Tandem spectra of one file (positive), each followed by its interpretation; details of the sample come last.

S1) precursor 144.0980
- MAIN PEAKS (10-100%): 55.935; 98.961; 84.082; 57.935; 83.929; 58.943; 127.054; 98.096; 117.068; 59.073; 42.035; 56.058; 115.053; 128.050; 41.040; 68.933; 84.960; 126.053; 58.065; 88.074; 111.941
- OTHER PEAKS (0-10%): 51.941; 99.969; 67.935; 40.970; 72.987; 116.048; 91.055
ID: No formula scored well. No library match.

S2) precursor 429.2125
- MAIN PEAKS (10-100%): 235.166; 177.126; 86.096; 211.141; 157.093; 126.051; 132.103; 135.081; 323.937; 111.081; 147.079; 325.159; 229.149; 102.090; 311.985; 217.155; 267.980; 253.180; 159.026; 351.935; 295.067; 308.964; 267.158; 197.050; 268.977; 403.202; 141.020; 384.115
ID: Mass differences fit C6H8O6 to 253.180. Fragments with one fitting formula: 135.081 C9H11O+, 111.081 C7H11O+, 86.096 C5H12N+. Commonly read as 86.096 (leucine or isoleucine immonium), though other structures fit. No formula scored well. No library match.

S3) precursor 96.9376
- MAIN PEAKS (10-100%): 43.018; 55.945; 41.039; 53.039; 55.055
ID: No formula scored well. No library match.

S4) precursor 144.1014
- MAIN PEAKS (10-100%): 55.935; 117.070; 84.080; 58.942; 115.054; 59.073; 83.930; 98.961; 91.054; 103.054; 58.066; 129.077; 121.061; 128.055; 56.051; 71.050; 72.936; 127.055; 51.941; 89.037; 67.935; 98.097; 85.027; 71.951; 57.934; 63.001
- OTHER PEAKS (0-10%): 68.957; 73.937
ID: The ion is C7H14NO2+. Much of the strong signal is not assigned to this ion.

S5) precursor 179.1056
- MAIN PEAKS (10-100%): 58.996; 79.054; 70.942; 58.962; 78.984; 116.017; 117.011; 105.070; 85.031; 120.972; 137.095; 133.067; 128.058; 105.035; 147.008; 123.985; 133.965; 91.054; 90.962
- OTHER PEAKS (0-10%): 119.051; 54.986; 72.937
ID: Ion C11H15O2+, likely [M+H]+ of C11H14O2; structure open. Much of the strong signal is not assigned to this ion.

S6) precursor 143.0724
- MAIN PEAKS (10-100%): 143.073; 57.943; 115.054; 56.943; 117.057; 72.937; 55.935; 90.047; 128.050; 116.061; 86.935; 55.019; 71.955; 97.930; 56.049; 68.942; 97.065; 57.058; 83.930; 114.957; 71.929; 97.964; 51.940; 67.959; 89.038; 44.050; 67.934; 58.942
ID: Mass differences fit HCN to 116.061. Fragments with one fitting formula: 128.050 C9H6N+, 115.054 C9H7+, 97.065 C6H9O+, 89.038 C7H5+, 55.019 C3H3O+. No formula scored well. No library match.

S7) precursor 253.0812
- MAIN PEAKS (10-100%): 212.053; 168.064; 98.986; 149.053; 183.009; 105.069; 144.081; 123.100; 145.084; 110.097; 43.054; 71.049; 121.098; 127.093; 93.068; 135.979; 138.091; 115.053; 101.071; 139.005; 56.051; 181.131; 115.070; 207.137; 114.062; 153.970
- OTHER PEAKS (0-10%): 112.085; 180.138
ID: Fragments with one fitting formula: 138.091 C8H12NO+, 110.097 C7H12N+, 105.069 C8H9+, 101.071 C4H9N2O+, 43.054 C3H7+. No formula scored well. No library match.

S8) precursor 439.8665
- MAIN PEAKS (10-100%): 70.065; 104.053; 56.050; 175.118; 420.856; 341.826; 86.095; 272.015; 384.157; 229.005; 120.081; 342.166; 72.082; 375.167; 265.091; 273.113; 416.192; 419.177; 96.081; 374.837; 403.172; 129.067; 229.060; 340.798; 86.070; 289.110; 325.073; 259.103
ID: Fragments with one fitting formula: 120.081 C8H10N+, 96.081 C6H10N+, 70.065 C4H8N+, 56.050 C3H6N+. Commonly read as 120.081 (phenylalanine immonium), 70.065 (proline immonium), though other structures fit. No formula scored well. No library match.

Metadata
Species: Homo sapiens
MS platform: 6545 Q-TOF LC/MS
Data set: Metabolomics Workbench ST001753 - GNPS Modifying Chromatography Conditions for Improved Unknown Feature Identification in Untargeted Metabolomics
Keywords: GNPS
